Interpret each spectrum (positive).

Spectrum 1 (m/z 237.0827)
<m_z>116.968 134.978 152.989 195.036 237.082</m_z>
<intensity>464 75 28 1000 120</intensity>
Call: Likely calcium adduct ion: CaC8H21O3S+. Estimated probability 0.93. tR 11.1 min.

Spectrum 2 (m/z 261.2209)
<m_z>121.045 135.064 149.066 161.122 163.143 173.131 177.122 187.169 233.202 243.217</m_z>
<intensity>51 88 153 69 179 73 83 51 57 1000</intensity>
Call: Ion formula probably C18H29O+. Another ion of the same compound would help confirm this. Much of the strong signal is not assigned to this ion. tR 11.6 min.

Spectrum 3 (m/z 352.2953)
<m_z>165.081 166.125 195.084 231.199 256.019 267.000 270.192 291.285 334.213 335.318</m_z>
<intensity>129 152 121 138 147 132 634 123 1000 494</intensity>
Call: Ion formula probably C20H38N3O2+. A better scan would help confirm this. tR 10.9 min.

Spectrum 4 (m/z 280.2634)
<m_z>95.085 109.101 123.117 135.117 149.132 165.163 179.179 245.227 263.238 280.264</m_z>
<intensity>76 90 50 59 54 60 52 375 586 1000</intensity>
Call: Ion formula C18H34NO+; adduct and structure open. Class: Fatty Acyls. Estimated probability 1.00. tR 11.3 min.
Annotated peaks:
  m/z 95.085 C7H11+
  m/z 109.101 C8H13+
  m/z 123.117 C9H15+
  m/z 135.117 C10H15+
  m/z 149.132 C11H17+
  m/z 165.163 C12H21+
  m/z 179.179 C13H23+
  m/z 245.227 C18H29+ (loss of H2O + NH3)
  m/z 280.264 precursor

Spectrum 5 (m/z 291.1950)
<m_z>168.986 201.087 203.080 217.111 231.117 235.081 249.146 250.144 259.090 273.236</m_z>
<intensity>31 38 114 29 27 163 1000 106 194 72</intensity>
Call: Ion formula C18H27O3+; adduct and structure open. A better scan would help confirm this. Much of the strong signal is not assigned to this ion. tR 11.6 min.

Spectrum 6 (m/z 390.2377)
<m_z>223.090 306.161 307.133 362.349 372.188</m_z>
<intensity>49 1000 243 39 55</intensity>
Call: Candidate ion formulas, none certain: C21H32N3O4+ (score 0.15, explains 40%). tR 11.8 min.

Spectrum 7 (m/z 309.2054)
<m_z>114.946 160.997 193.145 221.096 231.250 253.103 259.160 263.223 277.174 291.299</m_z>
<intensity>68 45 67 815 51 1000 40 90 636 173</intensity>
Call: Ion formula C18H29O4+; adduct and structure open. A better scan would help confirm this. Much of the strong signal is not assigned to this ion. tR 11.0 min.

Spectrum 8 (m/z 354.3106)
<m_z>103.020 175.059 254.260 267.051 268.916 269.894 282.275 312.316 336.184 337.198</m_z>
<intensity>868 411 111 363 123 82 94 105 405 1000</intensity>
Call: Reads as siloxane background ion. A better scan would help confirm this. Estimated probability 0.93. tR 11.5 min.

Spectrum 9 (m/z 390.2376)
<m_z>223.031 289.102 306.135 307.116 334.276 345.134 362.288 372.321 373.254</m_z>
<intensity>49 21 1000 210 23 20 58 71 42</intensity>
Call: Ion formula C21H32N3O4+; adduct and structure open. A better scan would help confirm this. Much of the strong signal is not assigned to this ion. tR 10.8 min.

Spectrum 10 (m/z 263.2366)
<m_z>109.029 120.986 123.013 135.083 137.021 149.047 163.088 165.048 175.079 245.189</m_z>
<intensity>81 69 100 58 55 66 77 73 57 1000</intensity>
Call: Ion formula C18H31O+; adduct and structure open. A better scan would help confirm this. Much of the strong signal is not assigned to this ion. tR 11.8 min.

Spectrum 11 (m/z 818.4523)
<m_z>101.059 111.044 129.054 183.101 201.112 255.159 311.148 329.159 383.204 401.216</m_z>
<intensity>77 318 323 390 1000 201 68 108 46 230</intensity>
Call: Tentatively O=C1CCCCC(=O)OCCCCOC(=O)CCCCC(=O)OCCCCOC(=O)CCCCC(=O)OCCCCOC(=O)CCCCC(=O)OCCCCO1 (C40H64O16, [M+NH4]+). Estimated probability 0.61. tR 10.9 min.
Annotated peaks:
  m/z 101.059 C5H9O2+
  m/z 111.044 C6H7O2+
  m/z 129.054 C6H9O3+
  m/z 183.101 C10H15O3+
  m/z 201.112 C10H17O4+
  m/z 255.159 C14H23O4+
  m/z 311.148 C16H23O6+
  m/z 329.159 C16H25O7+
  m/z 383.204 C20H31O7+
  m/z 401.216 C20H33O8+
Structure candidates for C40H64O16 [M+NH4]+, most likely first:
  O=C1CCCCC(=O)OCCCCOC(=O)CCCCC(=O)OCCCCOC(=O)CCCCC(=O)OCCCCOC(=O)CCCCC(=O)OCCCCO1: 0.61
  other: 0.39

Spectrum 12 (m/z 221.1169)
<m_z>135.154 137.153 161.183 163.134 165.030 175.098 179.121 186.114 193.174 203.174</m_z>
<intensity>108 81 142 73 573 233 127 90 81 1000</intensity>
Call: Ion formula C13H17O3+; adduct and structure open. A better scan would help confirm this. tR 11.5 min.

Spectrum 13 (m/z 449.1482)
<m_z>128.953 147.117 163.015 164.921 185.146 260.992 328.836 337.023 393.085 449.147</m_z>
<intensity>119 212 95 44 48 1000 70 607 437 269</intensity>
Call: Mass differences fit C4H8 to 393.085. Small ions: 147.117 C11H15+. tR 11.7 min.

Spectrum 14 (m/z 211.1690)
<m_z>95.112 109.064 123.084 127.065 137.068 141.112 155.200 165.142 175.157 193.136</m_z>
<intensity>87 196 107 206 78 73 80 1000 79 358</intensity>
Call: Ion formula C13H23O2+; adduct and structure open. A better scan would help confirm this. Much of the strong signal is not assigned to this ion. tR 11.5 min.

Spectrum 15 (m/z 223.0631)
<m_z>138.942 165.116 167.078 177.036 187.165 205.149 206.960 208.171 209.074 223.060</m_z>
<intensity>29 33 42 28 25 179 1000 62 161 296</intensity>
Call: Reads as siloxane background ion. A better scan would help confirm this. Estimated probability 0.93. tR 11.5 min.

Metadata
Sample origin: Homo sapiens
Instrument: LTQ Orbitrap Velos
Sample: material: Calu-3 2B4 cells; time: 7 hours; method: lipidomics, positive mode; treatment: icMERS-CoV infection
Title: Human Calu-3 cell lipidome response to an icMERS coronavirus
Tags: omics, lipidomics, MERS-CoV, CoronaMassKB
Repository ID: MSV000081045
